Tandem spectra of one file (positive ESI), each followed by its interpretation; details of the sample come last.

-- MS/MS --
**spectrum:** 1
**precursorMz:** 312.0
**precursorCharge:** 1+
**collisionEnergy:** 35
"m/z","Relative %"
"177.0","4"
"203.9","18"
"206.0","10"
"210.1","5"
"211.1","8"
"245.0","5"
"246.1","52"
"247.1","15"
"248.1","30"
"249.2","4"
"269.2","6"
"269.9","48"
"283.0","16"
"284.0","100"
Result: Likely inorganic or metal-containing ion. A better scan would help confirm this. (p = 0.78). Eluted at 55.8 min.

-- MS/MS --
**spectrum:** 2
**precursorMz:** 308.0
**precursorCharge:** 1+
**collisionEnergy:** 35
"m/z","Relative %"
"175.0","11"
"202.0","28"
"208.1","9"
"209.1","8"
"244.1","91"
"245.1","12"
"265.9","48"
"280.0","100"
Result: Likely inorganic or metal-containing ion. A better scan would help confirm this. (p = 0.78). Eluted at 55.9 min.

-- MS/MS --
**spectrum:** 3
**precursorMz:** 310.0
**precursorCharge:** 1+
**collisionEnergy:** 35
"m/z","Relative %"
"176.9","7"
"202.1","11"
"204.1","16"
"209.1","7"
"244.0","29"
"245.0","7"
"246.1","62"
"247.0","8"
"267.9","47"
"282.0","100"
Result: Likely inorganic or metal-containing ion. A better scan would help confirm this. (p = 0.78). Eluted at 55.9 min.

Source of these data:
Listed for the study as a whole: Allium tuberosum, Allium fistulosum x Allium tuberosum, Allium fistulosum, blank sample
Instrument: LTQ-FT (Thermo Fisher Scientific)
This injection: organism: Allium tuberosum; cultivar: Kinumidori; tissue: leaf
Title: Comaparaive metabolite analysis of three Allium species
